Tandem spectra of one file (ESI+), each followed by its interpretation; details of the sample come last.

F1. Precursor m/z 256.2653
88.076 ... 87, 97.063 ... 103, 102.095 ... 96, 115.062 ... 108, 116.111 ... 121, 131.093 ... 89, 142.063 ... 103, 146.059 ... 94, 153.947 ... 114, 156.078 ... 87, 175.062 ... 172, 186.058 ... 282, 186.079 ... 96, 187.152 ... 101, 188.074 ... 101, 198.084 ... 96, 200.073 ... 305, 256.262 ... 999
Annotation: Ion formula probably C16H34NO+. A better scan would help confirm this. Much of the strong signal is not assigned to this ion. Retention 8.3 min.

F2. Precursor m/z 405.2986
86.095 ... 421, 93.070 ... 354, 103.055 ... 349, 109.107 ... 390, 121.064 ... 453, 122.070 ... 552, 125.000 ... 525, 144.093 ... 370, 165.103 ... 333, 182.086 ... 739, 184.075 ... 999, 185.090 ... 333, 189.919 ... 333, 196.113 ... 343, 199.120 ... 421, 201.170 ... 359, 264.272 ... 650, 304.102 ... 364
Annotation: Fragments with one fitting formula: 103.055 C8H7+, 93.070 C7H9+. No formula scored well. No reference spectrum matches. Retention 8.7 min.

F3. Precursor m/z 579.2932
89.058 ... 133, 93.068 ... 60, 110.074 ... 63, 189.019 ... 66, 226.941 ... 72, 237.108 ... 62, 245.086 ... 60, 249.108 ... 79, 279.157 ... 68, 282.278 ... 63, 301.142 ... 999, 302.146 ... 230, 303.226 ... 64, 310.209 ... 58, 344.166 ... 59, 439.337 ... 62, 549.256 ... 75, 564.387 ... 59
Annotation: Ion formula probably C32H44NaO8+. Confidence 0.82. Retention 7.3 min.
Peak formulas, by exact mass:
249.108 = C12H18NaO4+
237.108 = C11H18NaO4+

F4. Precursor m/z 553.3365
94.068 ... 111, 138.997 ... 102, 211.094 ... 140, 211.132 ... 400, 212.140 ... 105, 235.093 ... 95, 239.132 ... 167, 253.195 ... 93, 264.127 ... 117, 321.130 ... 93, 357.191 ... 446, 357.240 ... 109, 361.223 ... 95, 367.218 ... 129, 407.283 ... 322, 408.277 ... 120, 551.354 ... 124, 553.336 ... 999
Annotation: Composition C28H50NaO9+; not identified further. A better scan would help confirm this. Retention 7.8 min.

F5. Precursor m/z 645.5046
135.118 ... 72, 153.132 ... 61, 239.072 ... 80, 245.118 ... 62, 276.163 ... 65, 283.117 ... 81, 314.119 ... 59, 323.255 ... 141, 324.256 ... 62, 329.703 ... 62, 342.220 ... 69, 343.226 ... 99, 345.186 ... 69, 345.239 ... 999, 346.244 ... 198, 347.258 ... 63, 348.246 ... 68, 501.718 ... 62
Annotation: Fragments with one fitting formula: 135.118 C10H15+. Formula candidates: C35H69N2O8+, score 0.12. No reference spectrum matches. Retention 7.6 min.

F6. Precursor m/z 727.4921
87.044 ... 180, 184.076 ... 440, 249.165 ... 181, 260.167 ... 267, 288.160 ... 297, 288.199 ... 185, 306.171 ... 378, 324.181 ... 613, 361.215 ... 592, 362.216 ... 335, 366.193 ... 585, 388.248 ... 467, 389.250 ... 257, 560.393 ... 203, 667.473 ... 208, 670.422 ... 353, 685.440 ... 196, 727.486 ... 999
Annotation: Neutral losses: C2H4O2 to 667.473. Fragments with one fitting formula: 87.044 C4H7O2+. No formula scored well. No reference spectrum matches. Retention 9.7 min.

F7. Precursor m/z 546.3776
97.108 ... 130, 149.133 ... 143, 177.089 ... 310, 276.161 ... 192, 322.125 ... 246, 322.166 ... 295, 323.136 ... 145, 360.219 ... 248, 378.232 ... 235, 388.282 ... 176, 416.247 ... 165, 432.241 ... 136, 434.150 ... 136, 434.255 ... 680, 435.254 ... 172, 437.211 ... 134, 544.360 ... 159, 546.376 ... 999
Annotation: Fragments with one fitting formula: 149.133 C11H17+. No formula scored well. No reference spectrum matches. Retention 9.1 min.

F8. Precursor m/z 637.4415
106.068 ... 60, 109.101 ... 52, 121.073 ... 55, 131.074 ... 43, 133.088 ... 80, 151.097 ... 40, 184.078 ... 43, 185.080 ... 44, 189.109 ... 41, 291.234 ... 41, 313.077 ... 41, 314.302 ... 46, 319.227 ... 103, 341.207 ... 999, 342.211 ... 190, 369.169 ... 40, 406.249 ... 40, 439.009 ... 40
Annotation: Ion formula probably C35H61N2O8+. A better scan would help confirm this. Confidence 0.79. Retention 7.4 min.
Peak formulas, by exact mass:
341.207 = C17H29N2O5+
319.227 = C20H31O3+
291.234 = C19H31O2+
185.080 = C9H13O4+
109.101 = C8H13+

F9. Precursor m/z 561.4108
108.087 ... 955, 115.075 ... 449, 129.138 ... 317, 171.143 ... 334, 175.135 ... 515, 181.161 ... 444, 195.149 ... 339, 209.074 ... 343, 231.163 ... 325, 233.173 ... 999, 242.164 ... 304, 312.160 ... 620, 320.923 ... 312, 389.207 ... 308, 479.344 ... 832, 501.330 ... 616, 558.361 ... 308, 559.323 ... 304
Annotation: Fragments with one fitting formula: 129.138 C7H17N2+. No formula scored well. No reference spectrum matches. Retention 8.1 min.

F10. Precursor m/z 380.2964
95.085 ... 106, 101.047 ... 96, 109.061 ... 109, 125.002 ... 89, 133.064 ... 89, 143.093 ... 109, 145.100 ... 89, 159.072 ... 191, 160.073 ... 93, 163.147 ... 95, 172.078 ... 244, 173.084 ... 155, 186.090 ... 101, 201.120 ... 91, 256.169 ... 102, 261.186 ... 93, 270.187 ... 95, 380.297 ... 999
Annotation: Ion formula probably C26H38NO+. A better scan would help confirm this. Retention 8.4 min.

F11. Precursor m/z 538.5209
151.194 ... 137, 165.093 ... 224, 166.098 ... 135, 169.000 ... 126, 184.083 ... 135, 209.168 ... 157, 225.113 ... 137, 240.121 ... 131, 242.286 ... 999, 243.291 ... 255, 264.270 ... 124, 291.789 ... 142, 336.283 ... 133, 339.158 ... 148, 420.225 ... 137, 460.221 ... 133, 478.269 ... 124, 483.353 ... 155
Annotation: Ion formula probably C34H68NO3+. Much of the strong signal is not assigned to this ion. Retention 7.5 min.

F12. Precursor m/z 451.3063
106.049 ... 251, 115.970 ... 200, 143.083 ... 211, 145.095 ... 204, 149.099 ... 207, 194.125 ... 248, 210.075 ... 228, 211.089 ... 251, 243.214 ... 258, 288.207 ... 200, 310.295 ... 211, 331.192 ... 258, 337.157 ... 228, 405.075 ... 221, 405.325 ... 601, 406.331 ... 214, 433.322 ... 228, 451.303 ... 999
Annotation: Fragments with one fitting formula: 106.049 C3H8NO3+. No formula scored well. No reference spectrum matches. Retention 9.3 min.

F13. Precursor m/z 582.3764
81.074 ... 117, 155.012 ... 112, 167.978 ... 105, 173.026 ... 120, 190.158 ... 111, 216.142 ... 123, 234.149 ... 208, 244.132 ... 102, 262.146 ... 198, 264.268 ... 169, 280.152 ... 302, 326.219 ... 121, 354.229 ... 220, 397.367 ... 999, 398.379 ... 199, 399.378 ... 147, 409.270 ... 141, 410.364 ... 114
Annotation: Ion formula probably C28H57NO9P+. Class: Glycerophospholipids. Confidence 0.63. Retention 8.7 min.
Peak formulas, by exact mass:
410.364 = C25H48NO3+
409.270 = C20H42O6P+
397.367 = C25H49O3+
264.268 = C18H34N+
234.149 = C14H20NO2+
190.158 = C13H20N+

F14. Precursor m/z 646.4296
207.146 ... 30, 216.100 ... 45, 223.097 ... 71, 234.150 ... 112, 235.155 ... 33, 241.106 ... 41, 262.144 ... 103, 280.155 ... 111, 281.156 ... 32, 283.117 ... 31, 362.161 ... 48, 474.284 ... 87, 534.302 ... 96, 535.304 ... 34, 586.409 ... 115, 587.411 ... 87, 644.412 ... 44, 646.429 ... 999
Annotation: Neutral losses: C2H4O2 to 586.409. Formula candidates: C37H60NO8+, score 0.28. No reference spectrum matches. Retention 9.6 min.

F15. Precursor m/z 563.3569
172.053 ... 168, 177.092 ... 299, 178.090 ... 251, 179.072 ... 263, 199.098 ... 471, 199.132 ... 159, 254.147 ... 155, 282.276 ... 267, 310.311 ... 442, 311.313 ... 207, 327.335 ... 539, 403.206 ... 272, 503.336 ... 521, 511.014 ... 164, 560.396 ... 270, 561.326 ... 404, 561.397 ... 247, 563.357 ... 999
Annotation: Neutral losses: C2H4O2 to 503.336. No formula scored well. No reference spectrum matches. Retention 9.5 min.

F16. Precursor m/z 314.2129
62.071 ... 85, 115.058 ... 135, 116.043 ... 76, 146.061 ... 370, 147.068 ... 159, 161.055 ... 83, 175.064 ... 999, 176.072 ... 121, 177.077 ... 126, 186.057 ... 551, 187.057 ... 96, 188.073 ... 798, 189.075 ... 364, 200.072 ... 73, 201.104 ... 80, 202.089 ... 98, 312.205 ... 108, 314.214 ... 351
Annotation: Ion C20H28NO2+, likely [M+H]+ of C20H27NO2; structure open. Class: Quinolines and derivatives. Confidence 0.80. Retention 9.1 min.
Peak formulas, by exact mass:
314.214 = C20H28NO2+ (precursor)
186.057 = C11H8NO2+
146.061 = C9H8NO+
Ranked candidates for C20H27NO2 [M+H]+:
1-hydroxy-2-[(Z)-undec-4-enyl]quinolin-4-one, CCCCCCC=CCCCc1cc(=O)c2ccccc2n1O, p=0.14
something else, p=0.86

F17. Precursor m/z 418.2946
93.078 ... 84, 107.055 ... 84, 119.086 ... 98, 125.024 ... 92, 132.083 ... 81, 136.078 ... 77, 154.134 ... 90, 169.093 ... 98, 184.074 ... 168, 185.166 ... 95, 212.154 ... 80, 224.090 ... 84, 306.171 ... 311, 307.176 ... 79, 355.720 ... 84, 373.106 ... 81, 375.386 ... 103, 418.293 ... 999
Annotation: Fragments with one fitting formula: 125.024 C6H5O3+, 119.086 C9H11+. No formula scored well. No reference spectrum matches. Retention 8.8 min.

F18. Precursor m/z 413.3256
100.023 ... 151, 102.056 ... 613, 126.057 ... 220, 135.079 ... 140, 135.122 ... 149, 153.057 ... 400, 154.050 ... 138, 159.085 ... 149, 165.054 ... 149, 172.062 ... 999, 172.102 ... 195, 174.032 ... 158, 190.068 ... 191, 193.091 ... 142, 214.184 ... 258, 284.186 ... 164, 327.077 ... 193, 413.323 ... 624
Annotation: Fragments with one fitting formula: 102.056 C4H8NO2+. No formula scored well. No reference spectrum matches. Retention 8.6 min.

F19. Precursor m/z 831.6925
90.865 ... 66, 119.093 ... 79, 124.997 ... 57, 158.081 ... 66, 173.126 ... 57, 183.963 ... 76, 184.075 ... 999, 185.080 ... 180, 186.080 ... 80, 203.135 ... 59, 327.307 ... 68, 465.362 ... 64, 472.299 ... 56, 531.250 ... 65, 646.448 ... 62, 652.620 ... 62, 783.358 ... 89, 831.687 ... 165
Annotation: Ion formula probably C47H96N2O7P+. Confidence 0.64. Retention 7.7 min.
Peak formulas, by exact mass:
831.687 = C47H96N2O7P+ (precursor)
327.307 = C24H39+
183.963 = C2H3NO7P+
158.081 = C7H12NO3+
124.997 = C4HN2O3+

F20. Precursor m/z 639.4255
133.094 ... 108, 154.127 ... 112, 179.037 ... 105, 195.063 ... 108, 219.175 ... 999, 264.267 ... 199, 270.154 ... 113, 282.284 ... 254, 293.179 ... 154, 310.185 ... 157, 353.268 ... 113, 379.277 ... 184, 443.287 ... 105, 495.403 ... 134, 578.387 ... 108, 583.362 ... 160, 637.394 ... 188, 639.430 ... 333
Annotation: Ion formula probably C39H59O7+. Another ion of the same compound would help confirm this. Much of the strong signal is not assigned to this ion. Retention 8.5 min.

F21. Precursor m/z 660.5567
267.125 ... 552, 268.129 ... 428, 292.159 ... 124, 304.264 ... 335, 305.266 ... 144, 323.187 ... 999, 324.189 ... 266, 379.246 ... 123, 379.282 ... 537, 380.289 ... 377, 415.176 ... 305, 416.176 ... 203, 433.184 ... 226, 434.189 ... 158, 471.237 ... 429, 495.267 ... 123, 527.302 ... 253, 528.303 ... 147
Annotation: Ion formula probably C41H74NO5+. Retention 8.5 min.

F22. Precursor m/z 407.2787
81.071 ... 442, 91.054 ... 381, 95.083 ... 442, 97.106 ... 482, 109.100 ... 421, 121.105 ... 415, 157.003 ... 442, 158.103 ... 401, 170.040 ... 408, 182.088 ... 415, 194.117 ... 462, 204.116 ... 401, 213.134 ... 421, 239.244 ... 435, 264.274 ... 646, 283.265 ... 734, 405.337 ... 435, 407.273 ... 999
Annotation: Ion formula probably C24H39O5+. Retention 8.9 min.

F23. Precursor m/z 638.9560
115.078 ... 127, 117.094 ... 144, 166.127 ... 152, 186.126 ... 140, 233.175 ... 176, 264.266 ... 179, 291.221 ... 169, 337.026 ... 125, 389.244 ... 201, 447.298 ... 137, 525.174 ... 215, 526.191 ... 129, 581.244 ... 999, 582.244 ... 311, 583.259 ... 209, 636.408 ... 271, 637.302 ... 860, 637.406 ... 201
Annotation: No formula scored well. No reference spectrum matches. Retention 8.7 min.

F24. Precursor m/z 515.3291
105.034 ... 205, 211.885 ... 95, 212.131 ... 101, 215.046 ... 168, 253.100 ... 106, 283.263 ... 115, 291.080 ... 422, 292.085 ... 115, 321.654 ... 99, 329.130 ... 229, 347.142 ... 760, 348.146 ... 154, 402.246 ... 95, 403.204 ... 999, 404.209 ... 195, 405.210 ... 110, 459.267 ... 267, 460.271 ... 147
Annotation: Ion C31H48O4P+, likely [M+H]+ of C31H47O4P; structure open. Confidence 0.82. Retention 9.5 min.
Peak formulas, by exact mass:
459.267 = C27H40O4P+
403.204 = C23H32O4P+
347.142 = C19H24O4P+
329.130 = C19H22O3P+
291.080 = C15H16O4P+
215.046 = C9H12O4P+
105.034 = C7H5O+
Ranked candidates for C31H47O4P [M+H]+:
CC(=O)CP(=O)(Oc1ccc(C(C)(C)C)cc1C(C)(C)C)Oc1ccc(C(C)(C)C)cc1C(C)(C)C (in silico), p=0.06
CC(C)(C)c1cc2c(c(C(C)(C)C)c1)OP(=O)(O)Oc1c(cc(C(C)(C)C)cc1C(C)(C)C)CCC2, p=0.06
something else, p=0.88

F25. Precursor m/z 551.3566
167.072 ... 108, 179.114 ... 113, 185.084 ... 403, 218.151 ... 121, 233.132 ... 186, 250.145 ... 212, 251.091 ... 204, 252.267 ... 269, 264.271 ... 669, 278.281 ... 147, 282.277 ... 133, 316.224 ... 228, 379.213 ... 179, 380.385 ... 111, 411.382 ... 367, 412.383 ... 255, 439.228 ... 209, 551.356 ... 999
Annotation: Ion formula probably C29H52NaO8+. A better scan would help confirm this. Retention 9.3 min.

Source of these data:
Species named by the depositors: Homo sapiens
Instrument: maXis
Preparation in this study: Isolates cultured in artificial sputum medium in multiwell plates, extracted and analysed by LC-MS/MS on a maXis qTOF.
Medium: artificial sputum medium
Material: culture
Data set: CF Strains ASM Media
